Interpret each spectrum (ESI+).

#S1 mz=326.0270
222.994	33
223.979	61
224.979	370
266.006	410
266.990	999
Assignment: Tentative formulas, best first: C12H12N3O4S2+ 0.82. Top candidate: [M+H]+ of C12H11N3O4S2. Assuming C12H12N3O4S2+: assigned ions: 266.990 C10H7N2O3S2+, 266.006 C10H8N3O2S2+, 224.979 C8H5N2O2S2+, 223.979 C4H6N3O4S2+. Neutral losses: C2H4O2 to 266.006. RT = 81.5 min

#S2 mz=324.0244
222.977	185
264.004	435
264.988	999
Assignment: Tentative formulas, best first: C15H9ClF2NO3+ 0.70; C11H12NNaO7P+ 0.17. Top candidate: [M+H]+ of C15H8ClF2NO3. Assuming C15H9ClF2NO3+: peaks explained: 264.988 C13H4ClF2O2+, 264.004 C13H5ClF2NO+. Neutral losses: C2H4O2 to 264.004. RT = 81.5 min

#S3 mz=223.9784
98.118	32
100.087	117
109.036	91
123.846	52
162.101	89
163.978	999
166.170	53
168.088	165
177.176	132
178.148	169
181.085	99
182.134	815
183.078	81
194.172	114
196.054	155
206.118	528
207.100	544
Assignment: Reads as inorganic or metal-containing ion. This scan alone may not settle the call. Estimated probability 0.78. RT = 81.6 min

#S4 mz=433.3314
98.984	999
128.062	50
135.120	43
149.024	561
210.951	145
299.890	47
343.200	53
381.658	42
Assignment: Ion formula probably C27H45O4+. Much of the strong signal is not assigned to this ion. RT = 81.7 min

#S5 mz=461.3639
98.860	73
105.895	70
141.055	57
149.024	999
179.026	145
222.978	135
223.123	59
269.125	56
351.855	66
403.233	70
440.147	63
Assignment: C29H49O4+; most likely C29H48O4 as [M+H]+. No structure assigned. Likely class: Benzene and substituted derivatives. Estimated probability 0.77. RT = 82.0 min.
Chance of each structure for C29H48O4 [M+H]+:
1-O-decyl 2-O-undecyl benzene-1,2-dicarboxylate, CCCCCCCCCCCOC(=O)c1ccccc1C(=O)OCCCCCCCCCC (0.10)
2-henicosoxycarbonylbenzoic acid, CCCCCCCCCCCCCCCCCCCCCOC(=O)c1ccccc1C(=O)O (0.10)
1-O-butyl 2-O-heptadecyl benzene-1,2-dicarboxylate, CCCCCCCCCCCCCCCCCOC(=O)c1ccccc1C(=O)OCCCC (0.04)
none of these (0.76)
Assigned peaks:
149.024 C8H5O3+
141.055 C7H9O3+

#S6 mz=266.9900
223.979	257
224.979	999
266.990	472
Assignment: Reads as inorganic or metal-containing ion. Estimated probability 0.80. RT = 82.1 min

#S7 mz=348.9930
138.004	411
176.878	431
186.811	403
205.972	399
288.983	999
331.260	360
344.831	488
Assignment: Reads as inorganic or metal-containing ion. Estimated probability 0.65. RT = 82.1 min

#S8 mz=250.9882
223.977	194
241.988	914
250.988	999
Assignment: Reads as inorganic or metal-containing ion. Estimated probability 0.80. RT = 82.3 min

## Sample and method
Sample origin: Homo sapiens
MS platform: LTQ Orbitrap Velos
Preparation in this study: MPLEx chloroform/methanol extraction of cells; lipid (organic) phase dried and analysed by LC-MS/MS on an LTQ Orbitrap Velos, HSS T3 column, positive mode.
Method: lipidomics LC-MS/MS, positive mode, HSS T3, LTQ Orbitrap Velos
Time: 12 h
Material: primary lung fibroblasts
Treatment: mock infection (no virus)
Project: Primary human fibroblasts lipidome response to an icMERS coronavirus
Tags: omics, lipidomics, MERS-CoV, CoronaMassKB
